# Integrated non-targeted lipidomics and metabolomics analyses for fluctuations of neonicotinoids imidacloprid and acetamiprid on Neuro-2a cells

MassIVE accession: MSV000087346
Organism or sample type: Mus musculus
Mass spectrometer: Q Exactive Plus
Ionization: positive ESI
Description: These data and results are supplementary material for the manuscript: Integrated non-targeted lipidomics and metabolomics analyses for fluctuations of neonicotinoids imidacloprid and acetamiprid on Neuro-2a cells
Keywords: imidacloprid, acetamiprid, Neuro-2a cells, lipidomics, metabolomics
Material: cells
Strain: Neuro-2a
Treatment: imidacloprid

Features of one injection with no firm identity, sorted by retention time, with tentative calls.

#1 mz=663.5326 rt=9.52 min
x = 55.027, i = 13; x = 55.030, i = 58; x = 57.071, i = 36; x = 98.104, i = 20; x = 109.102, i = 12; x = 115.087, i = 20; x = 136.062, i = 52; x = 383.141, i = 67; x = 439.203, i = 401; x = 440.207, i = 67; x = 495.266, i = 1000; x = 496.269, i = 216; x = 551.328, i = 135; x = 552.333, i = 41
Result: The ion is C39H76KO5+. This ion alone may not settle the call. Much of the strong signal is not assigned to this ion.

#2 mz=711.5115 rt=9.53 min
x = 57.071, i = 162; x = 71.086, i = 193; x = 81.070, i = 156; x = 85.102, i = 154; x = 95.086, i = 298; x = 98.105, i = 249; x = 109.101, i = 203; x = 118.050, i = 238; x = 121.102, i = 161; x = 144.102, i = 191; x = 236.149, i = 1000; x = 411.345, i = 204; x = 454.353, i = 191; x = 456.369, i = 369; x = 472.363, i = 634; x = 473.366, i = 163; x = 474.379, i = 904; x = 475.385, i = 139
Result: Small ions: 121.102 C9H13+, 118.050 C4H8NO3+, 109.101 C8H13+, 95.086 C7H11+, 85.102 C6H13+, 81.070 C6H9+, 71.086 C5H11+, 57.071 C4H9+.

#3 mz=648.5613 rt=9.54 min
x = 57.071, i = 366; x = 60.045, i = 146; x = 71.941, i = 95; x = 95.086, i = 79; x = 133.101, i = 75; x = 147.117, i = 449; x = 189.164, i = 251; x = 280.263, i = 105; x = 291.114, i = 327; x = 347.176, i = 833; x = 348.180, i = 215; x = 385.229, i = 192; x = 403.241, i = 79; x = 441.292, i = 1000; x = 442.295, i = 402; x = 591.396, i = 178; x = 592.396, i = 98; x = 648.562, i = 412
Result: Small ions: 147.117 C11H15+, 133.101 C10H13+, 95.086 C7H11+, 60.045 C2H6NO+, 57.071 C4H9+.

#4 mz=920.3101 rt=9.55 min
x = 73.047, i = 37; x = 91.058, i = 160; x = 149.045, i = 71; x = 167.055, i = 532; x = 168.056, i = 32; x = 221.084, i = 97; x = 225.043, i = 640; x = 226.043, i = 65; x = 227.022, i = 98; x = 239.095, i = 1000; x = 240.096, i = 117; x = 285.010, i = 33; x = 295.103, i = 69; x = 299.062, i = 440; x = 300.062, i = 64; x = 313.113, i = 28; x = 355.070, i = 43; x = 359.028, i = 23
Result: Reads as siloxane background ion. Confidence 0.95.

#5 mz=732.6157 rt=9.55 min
x = 57.071, i = 58, assignment = C4H9+; x = 59.061, i = 13; x = 60.082, i = 25; x = 71.086, i = 86, assignment = C5H11+; x = 73.029, i = 24; x = 83.086, i = 23; x = 85.102, i = 76, assignment = C6H13+; x = 97.102, i = 39; x = 99.117, i = 21; x = 102.985, i = 175, assignment = C3H3O2S+; x = 107.967, i = 44; x = 111.117, i = 29; x = 120.996, i = 1000, assignment = C3H5O3S+; x = 121.999, i = 19; x = 139.006, i = 37; x = 184.073, i = 19; x = 193.017, i = 165, assignment = C6H9O5S+; x = 211.027, i = 41
Result: Ion formula probably C42H86NO6S+. Confidence 0.68.
Ranked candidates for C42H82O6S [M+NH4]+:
- octadecyl 3-(3-octadecoxy-3-oxopropyl)sulfonylpropanoate, CCCCCCCCCCCCCCCCCCOC(=O)CCS(=O)(=O)CCC(=O)OCCCCCCCCCCCCCCCCCC 0.24
- other 0.76

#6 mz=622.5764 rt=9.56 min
x = 69.071, i = 57, assignment = C5H9+; x = 81.071, i = 63, assignment = C6H9+; x = 83.086, i = 71, assignment = C6H11+; x = 95.086, i = 70, assignment = C7H11+; x = 97.102, i = 70, assignment = C7H13+; x = 109.101, i = 59, assignment = C8H13+; x = 111.117, i = 36; x = 115.087, i = 78; x = 121.102, i = 52, assignment = C9H13+; x = 135.117, i = 41, assignment = C10H15+; x = 309.327, i = 36; x = 310.310, i = 161, assignment = C20H40NO+; x = 311.314, i = 36; x = 323.294, i = 1000, assignment = C21H39O2+; x = 324.298, i = 141; x = 337.358, i = 39; x = 338.341, i = 140; x = 339.345, i = 36
Result: Likely formula C39H72O4 ([M+NH4]+, ion C39H76NO4+). Class: Fatty Acyls. Confidence 0.95.
Ranked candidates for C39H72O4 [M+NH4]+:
- 2-[(Z)-octadec-9-enoyl]oxypropyl (Z)-octadec-9-enoate, CCCCCCCCC=CCCCCCCCC(=O)OCC(C)OC(=O)CCCCCCCC=CCCCCCCCC 0.30
- 3-[(Z)-octadec-9-enoyl]oxypropyl (Z)-octadec-9-enoate, CCCCCCCCC=CCCCCCCCC(=O)OCCCOC(=O)CCCCCCCC=CCCCCCCCC 0.10
- other 0.60

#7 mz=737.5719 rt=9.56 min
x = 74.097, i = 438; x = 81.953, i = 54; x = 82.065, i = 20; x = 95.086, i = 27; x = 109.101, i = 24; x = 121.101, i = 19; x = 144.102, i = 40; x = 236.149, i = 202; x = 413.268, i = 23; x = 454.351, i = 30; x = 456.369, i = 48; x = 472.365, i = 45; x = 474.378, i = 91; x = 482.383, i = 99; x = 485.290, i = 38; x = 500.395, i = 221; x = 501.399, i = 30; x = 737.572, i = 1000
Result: Small ions: 109.101 C8H13+, 95.086 C7H11+, 74.097 C4H12N+.

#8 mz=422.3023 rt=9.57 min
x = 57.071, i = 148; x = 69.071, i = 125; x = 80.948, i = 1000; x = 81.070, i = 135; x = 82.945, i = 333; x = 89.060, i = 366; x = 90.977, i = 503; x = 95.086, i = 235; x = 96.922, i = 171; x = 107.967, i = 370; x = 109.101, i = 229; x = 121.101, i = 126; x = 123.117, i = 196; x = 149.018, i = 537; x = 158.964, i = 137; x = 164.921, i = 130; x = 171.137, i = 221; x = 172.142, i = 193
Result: The ion is C23H45KNO3+. This ion alone may not settle the call. Much of the strong signal is not assigned to this ion.

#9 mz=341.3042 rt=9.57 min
x = 57.034, i = 60, assignment = C3H5O+; x = 57.071, i = 240, assignment = C4H9+; x = 69.071, i = 73, assignment = C5H9+; x = 71.086, i = 277, assignment = C5H11+; x = 73.047, i = 95; x = 80.948, i = 58; x = 81.071, i = 104, assignment = C6H9+; x = 83.086, i = 113, assignment = C6H11+; x = 85.102, i = 227, assignment = C6H13+; x = 91.058, i = 1000; x = 95.086, i = 193, assignment = C7H11+; x = 97.102, i = 117, assignment = C7H13+; x = 109.101, i = 107, assignment = C8H13+; x = 111.117, i = 57, assignment = C8H15+; x = 114.074, i = 88; x = 123.117, i = 59; x = 324.986, i = 49; x = 341.305, i = 240, assignment = C21H41O3+ precursor
Result: The ion is C21H41O3+. Class: Glycerolipids. May be an in-source fragment. Confidence 1.00.

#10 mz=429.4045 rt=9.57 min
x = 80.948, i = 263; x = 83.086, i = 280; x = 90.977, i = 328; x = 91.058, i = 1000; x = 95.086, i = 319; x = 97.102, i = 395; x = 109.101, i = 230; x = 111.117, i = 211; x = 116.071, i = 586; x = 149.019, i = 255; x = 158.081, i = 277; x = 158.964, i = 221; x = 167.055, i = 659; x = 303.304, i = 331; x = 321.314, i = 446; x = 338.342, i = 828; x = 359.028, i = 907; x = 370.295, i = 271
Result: Mass differences fit C3H9NO2 to 338.342. Small ions: 116.071 C5H10NO2+, 111.117 C8H15+, 109.101 C8H13+, 97.102 C7H13+, 95.086 C7H11+, 83.086 C6H11+.

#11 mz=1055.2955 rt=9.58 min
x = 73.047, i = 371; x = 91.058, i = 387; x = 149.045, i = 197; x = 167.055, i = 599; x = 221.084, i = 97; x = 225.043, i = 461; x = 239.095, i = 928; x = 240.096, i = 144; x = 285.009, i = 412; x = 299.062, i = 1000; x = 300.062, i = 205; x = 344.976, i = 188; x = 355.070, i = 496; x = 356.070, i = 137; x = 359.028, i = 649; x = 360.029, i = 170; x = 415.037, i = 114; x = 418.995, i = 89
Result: Reads as siloxane background ion. Confidence 0.95.

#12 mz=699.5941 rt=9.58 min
x = 55.019, i = 18; x = 57.071, i = 240, assignment = C4H9+; x = 69.071, i = 48, assignment = C5H9+; x = 71.086, i = 300, assignment = C5H11+; x = 73.029, i = 122, assignment = C3H5O2+; x = 77.006, i = 57, assignment = C2H5OS+; x = 83.086, i = 74, assignment = C6H11+; x = 85.102, i = 252, assignment = C6H13+; x = 89.006, i = 40; x = 97.102, i = 95, assignment = C7H13+; x = 99.117, i = 40, assignment = C7H15+; x = 105.001, i = 1000, assignment = C3H5O2S+; x = 106.005, i = 19; x = 107.017, i = 20; x = 111.117, i = 52, assignment = C8H15+; x = 113.133, i = 19; x = 123.011, i = 73, assignment = C3H7O3S+; x = 125.133, i = 16
Result: Ion formula probably C42H83O5S+. Class: Carboxylic acids and derivatives. Confidence 0.89.

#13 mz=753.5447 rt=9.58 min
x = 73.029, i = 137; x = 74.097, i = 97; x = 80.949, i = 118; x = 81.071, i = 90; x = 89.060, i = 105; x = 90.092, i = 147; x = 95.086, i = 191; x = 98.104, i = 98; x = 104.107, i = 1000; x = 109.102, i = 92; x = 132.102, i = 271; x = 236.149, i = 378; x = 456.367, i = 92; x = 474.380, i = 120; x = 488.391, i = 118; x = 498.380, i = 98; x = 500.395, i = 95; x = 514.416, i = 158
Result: Small ions: 109.102 C8H13+, 104.107 C5H14NO+, 95.086 C7H11+, 90.092 C4H12NO+, 89.060 C4H9O2+, 81.071 C6H9+, 74.097 C4H12N+, 73.029 C3H5O2+.

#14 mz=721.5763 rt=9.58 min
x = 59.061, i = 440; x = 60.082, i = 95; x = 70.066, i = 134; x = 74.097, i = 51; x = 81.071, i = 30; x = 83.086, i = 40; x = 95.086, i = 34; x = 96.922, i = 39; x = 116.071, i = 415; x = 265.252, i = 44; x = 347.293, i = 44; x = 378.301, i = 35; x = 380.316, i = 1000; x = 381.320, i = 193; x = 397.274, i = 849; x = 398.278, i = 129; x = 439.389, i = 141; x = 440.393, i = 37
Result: Small ions: 116.071 C5H10NO2+, 74.097 C4H12N+, 70.066 C4H8N+, 60.082 C3H10N+, 59.061 C2H7N2+.

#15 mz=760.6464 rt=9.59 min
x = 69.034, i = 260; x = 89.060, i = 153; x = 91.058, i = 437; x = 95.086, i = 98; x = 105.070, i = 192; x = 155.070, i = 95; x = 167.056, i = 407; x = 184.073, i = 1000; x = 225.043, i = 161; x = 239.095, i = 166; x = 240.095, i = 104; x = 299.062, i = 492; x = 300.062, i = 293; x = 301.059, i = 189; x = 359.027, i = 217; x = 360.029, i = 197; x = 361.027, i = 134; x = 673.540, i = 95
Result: Small ions: 105.070 C8H9+, 95.086 C7H11+, 89.060 C4H9O2+, 69.034 C4H5O+.

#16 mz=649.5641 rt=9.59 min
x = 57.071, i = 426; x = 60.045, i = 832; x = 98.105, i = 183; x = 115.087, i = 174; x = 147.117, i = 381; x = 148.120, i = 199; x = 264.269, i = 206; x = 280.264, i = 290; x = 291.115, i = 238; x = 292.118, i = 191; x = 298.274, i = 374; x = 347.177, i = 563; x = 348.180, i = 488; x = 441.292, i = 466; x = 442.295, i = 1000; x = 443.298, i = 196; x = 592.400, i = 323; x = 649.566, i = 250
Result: Small ions: 147.117 C11H15+, 115.087 C5H11N2O+, 60.045 C2H6NO+, 57.071 C4H9+.

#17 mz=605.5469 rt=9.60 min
x = 57.071, i = 153, assignment = C4H9+; x = 69.071, i = 142, assignment = C5H9+; x = 71.086, i = 150, assignment = C5H11+; x = 80.948, i = 96; x = 81.071, i = 182, assignment = C6H9+; x = 83.086, i = 208, assignment = C6H11+; x = 85.102, i = 116, assignment = C6H13+; x = 95.086, i = 310, assignment = C7H11+; x = 97.102, i = 233, assignment = C7H13+; x = 109.101, i = 250, assignment = C8H13+; x = 111.117, i = 127, assignment = C8H15+; x = 115.087, i = 425; x = 123.117, i = 125; x = 135.117, i = 101, assignment = C10H15+; x = 149.019, i = 112; x = 439.204, i = 186; x = 495.265, i = 255; x = 605.549, i = 1000, assignment = C39H73O4+ precursor
Result: Ion formula probably C39H73O4+. A better scan would help confirm this. Confidence 0.67.

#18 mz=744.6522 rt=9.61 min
x = 57.071, i = 191, assignment = C4H9+; x = 69.071, i = 56, assignment = C5H9+; x = 71.086, i = 278, assignment = C5H11+; x = 73.029, i = 120, assignment = C3H5O2+; x = 77.006, i = 46, assignment = C2H5OS+; x = 83.086, i = 85, assignment = C6H11+; x = 85.102, i = 256, assignment = C6H13+; x = 89.006, i = 45, assignment = C3H5OS+; x = 89.060, i = 37; x = 97.102, i = 122, assignment = C7H13+; x = 98.108, i = 26; x = 99.117, i = 60, assignment = C7H15+; x = 105.001, i = 1000, assignment = C3H5O2S+; x = 107.017, i = 28; x = 111.117, i = 76, assignment = C8H15+; x = 113.133, i = 26; x = 123.011, i = 100, assignment = C3H7O3S+; x = 125.133, i = 26
Result: Likely formula C44H86O5S ([M+NH4]+, ion C44H90NO5S+). Confidence 0.78.

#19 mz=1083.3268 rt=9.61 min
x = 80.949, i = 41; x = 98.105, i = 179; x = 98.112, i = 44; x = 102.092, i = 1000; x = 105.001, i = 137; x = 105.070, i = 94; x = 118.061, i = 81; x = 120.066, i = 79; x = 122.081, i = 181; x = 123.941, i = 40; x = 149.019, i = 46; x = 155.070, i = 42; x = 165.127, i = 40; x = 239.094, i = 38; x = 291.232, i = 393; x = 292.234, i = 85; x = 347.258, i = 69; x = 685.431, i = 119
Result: Small ions: 122.081 C4H12NO3+, 120.066 C4H10NO3+, 105.070 C8H9+, 102.092 C5H12NO+.

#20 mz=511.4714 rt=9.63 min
x = 57.071, i = 729, assignment = C4H9+; x = 71.086, i = 1000, assignment = C5H11+; x = 80.949, i = 148; x = 85.102, i = 858, assignment = C6H13+; x = 89.060, i = 157; x = 90.977, i = 64; x = 97.102, i = 60, assignment = C7H13+; x = 98.107, i = 105; x = 99.117, i = 110, assignment = C7H15+; x = 101.060, i = 477, assignment = C5H9O2+; x = 105.070, i = 82, assignment = C8H9+; x = 107.967, i = 64; x = 111.044, i = 340, assignment = C6H7O2+; x = 113.133, i = 79, assignment = C8H17+; x = 129.055, i = 677, assignment = C6H9O3+; x = 133.086, i = 92; x = 147.065, i = 603, assignment = C6H11O4+; x = 149.018, i = 102
Result: The ion is C32H63O4+. Class: Fatty Acyls. A better scan would help confirm this. Confidence 0.96.

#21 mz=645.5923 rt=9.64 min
x = 57.071, i = 289, assignment = C4H9+; x = 71.086, i = 344, assignment = C5H11+; x = 81.071, i = 30; x = 85.102, i = 271, assignment = C6H13+; x = 89.060, i = 32; x = 95.086, i = 43, assignment = C7H11+; x = 97.102, i = 32; x = 98.985, i = 1000, assignment = H4O4P+; x = 99.117, i = 36; x = 109.101, i = 33; x = 116.995, i = 63; x = 147.117, i = 57, assignment = C11H15+; x = 189.164, i = 36; x = 342.309, i = 55; x = 343.311, i = 47; x = 347.177, i = 123; x = 441.291, i = 159; x = 591.397, i = 45
Result: Likely formula C39H81O4P ([M+H]+, ion C39H82O4P+). Class: Organic phosphoric acids and derivatives. Confidence 0.75.
Ranked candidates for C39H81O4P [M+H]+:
- tris(11-methyldodecyl) phosphate, CC(C)CCCCCCCCCCOP(=O)(OCCCCCCCCCCC(C)C)OCCCCCCCCCCC(C)C 0.06
- tritridecyl phosphate, CCCCCCCCCCCCCOP(=O)(OCCCCCCCCCCCCC)OCCCCCCCCCCCCC 0.05
- other 0.89

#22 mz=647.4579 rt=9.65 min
x = 57.071, i = 167, assignment = C4H9+; x = 71.086, i = 60, assignment = C5H11+; x = 71.941, i = 52; x = 85.102, i = 44, assignment = C6H13+; x = 98.985, i = 132; x = 147.117, i = 154, assignment = C11H15+; x = 189.164, i = 96, assignment = C14H21+; x = 291.115, i = 127, assignment = C16H20O3P+; x = 341.305, i = 61; x = 347.177, i = 343, assignment = C20H28O3P+; x = 348.180, i = 45; x = 385.228, i = 100; x = 403.239, i = 38, assignment = C24H36O3P+; x = 441.292, i = 503; x = 442.294, i = 102; x = 591.395, i = 117, assignment = C38H56O3P+ loss of C4H8; x = 592.401, i = 33; x = 647.459, i = 1000, assignment = C42H64O3P+ precursor
Result: Tentatively Irgafos 168, CC(C)(C)c1ccc(OP(Oc2ccc(C(C)(C)C)cc2C(C)(C)C)Oc2ccc(C(C)(C)C)cc2C(C)(C)C)c(C(C)(C)C)c1 (C42H63O3P, [M+H]+). Class: Benzene and substituted derivatives. Confidence 0.58.
Ranked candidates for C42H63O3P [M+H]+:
- Irgafos 168, CC(C)(C)c1ccc(OP(Oc2ccc(C(C)(C)C)cc2C(C)(C)C)Oc2ccc(C(C)(C)C)cc2C(C)(C)C)c(C(C)(C)C)c1 0.58
- tris(3,5-ditert-butylphenyl) phosphite, CC(C)(C)c1cc(OP(Oc2cc(C(C)(C)C)cc(C(C)(C)C)c2)Oc2cc(C(C)(C)C)cc(C(C)(C)C)c2)cc(C(C)(C)C)c1 0.07
- other 0.35

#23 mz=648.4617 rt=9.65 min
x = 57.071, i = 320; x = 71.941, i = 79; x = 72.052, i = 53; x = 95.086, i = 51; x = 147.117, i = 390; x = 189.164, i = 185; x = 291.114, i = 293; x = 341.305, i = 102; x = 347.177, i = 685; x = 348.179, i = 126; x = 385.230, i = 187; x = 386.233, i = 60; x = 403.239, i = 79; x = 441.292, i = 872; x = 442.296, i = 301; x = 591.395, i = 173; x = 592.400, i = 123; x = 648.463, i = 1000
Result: Likely formula C42H63O3P ([M+H]+, ion C42H64O3P+). Class: Benzene and substituted derivatives. What was isolated is the M+1 isotope of that ion. Confidence 0.85.

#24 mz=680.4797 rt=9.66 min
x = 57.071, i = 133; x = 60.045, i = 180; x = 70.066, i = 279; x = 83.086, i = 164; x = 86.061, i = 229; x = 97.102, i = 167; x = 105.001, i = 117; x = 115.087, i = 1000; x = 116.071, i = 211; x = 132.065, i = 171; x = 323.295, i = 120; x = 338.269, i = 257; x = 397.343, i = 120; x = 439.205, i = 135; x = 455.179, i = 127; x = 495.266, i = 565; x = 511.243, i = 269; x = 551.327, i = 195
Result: Ion formula probably C42H67NO4P+. This ion alone may not settle the call.

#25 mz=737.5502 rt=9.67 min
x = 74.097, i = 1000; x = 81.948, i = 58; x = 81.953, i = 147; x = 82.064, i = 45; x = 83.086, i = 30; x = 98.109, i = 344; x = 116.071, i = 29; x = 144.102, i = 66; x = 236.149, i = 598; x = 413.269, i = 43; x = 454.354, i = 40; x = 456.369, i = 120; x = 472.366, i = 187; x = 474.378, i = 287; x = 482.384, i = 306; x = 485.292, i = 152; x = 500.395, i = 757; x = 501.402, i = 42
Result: Ion formula probably C42H82KO5S+. This ion alone may not settle the call.
